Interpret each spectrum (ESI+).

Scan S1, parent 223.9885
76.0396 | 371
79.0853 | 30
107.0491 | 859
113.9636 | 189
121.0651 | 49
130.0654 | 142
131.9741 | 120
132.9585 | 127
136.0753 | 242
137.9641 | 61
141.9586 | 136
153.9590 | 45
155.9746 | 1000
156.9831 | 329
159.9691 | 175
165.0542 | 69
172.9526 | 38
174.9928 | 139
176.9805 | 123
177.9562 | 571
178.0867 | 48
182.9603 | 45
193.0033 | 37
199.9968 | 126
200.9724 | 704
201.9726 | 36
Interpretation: Likely inorganic or metal-containing ion. RT 1.2 min.

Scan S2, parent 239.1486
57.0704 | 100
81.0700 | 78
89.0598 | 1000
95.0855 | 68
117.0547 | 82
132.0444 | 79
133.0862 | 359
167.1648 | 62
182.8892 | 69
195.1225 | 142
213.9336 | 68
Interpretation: [M+H]+ of C10H22O6, probably pentaethylene glycol, OCCOCCOCCOCCOCCO. RT 1.3 min.
Peaks: m/z 57.0704 C4H9+; m/z 81.0700 C6H9+; m/z 89.0598 C4H9O2+; m/z 95.0855 C7H11+; m/z 117.0547 C5H9O3+; m/z 133.0862 C6H13O3+; m/z 195.1225 C8H19O5+ (C2H4O lost)
Possible structures for C10H22O6 [M+H]+ (probability): pentaethylene glycol, OCCOCCOCCOCCOCCO (0.74); not listed (0.26)

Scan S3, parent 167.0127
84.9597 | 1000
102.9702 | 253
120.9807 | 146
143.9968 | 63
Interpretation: Likely inorganic or metal-containing ion. RT 1.4 min.

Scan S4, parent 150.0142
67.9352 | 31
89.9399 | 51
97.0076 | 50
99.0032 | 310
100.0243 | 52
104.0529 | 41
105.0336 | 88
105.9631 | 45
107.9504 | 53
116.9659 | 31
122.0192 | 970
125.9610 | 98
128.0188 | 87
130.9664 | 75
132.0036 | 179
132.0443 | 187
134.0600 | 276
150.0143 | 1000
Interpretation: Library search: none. Formula: undetermined. Neutral losses: H2O to 132.0036, CO to 122.0192. RT 1.2 min.

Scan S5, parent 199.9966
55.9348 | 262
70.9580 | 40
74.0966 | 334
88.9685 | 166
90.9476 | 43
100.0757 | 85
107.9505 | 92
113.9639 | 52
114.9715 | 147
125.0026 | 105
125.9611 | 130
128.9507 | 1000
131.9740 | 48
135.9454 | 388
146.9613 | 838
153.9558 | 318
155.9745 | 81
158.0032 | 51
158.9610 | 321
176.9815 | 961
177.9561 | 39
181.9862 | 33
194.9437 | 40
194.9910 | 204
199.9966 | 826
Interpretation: Likely inorganic or metal-containing ion. RT 1.3 min.

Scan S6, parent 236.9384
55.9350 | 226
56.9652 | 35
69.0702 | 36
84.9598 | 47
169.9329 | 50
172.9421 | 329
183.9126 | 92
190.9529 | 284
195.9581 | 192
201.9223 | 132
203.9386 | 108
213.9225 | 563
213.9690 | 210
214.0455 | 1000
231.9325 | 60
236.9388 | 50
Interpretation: Likely inorganic or metal-containing ion. RT 1.2 min.

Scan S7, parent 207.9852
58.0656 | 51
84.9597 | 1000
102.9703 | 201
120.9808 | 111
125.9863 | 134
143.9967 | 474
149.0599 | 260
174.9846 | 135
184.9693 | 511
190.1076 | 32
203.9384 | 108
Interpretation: Likely inorganic or metal-containing ion. RT 1.3 min.

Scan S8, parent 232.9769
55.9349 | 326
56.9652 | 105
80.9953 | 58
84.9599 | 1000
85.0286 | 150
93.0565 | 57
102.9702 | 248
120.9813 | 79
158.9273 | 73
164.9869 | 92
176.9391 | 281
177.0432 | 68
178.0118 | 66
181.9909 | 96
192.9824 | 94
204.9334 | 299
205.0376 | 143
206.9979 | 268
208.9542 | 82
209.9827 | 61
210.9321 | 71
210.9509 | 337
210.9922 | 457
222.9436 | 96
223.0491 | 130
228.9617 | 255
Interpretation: Likely inorganic or metal-containing ion. RT 1.2 min.

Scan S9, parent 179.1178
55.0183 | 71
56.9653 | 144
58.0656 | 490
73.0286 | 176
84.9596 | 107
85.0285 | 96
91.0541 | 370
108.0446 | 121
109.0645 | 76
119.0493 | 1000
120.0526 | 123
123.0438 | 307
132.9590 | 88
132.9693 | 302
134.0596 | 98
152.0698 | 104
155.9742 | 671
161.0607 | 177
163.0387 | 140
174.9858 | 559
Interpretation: The ion is C10H15N2O+. This ion alone may not settle the call. RT 1.3 min.

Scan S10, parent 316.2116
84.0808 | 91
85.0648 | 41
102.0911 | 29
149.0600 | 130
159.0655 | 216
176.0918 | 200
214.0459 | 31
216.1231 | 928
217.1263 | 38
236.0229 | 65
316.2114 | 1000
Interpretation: [M+H]+ of C16H29NO5; best candidate, uncertain: COC(=O)CCC(=O)OCCN1C(C)(C)CC(O)CC1(C)C. RT 1.3 min.
Peaks: m/z 84.0808 C5H10N+; m/z 85.0648 C5H9O+; m/z 149.0600 C9H9O2+; m/z 159.0655 C7H11O4+; m/z 176.0918 C7H14NO4+; m/z 216.1231 C10H18NO4+; m/z 316.2114 precursor
Possible structures for C16H29NO5 [M+H]+ (probability): COC(=O)CCC(=O)OCCN1C(C)(C)CC(O)CC1(C)C (0.64); C=C(CC(=O)OC)OOCCN1C(C)(C)CC(O)CC1(C)C (0.06); COC(=O)CCC(=O)OCCN1C(C)(C)CCC(O)C1(C)C (0.03); not listed (0.27)

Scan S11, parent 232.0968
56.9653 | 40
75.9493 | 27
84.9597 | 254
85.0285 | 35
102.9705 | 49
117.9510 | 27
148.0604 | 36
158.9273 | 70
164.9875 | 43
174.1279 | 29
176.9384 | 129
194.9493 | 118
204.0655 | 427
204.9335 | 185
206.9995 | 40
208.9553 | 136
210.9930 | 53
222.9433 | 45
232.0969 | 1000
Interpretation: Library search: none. Formula: undetermined. Neutral losses: C2H4 to 204.0655. Fragments with one fitting formula: 85.0285 C4H5O2+. RT 1.3 min.

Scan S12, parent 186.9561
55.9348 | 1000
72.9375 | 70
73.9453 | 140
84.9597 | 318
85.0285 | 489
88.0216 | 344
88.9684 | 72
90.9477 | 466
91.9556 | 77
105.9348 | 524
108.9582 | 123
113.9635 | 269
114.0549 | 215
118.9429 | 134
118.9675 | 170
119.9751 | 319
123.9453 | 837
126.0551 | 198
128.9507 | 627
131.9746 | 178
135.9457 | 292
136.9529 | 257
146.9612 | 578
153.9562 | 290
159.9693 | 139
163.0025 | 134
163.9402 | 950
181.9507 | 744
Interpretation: Likely inorganic or metal-containing ion. RT 1.3 min.

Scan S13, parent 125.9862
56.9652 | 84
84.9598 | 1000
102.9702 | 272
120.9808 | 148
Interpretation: Reads as calcium adduct ion (CaC3H4NO2+). RT 1.4 min.

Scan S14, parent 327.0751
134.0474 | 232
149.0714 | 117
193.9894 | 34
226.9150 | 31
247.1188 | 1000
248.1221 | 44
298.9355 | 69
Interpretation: Tentative composition C12H15N4O5S+. RT 1.3 min.
Peaks: m/z 134.0474 C7H6N2O+•; m/z 149.0714 C8H9N2O+; m/z 247.1188 C12H15N4O2+ (SO3 lost)

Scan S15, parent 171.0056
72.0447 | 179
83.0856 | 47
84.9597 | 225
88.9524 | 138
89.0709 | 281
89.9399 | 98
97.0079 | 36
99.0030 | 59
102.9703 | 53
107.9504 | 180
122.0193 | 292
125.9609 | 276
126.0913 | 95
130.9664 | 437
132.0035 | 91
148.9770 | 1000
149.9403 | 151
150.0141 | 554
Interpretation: Likely inorganic or metal-containing ion. RT 1.4 min.
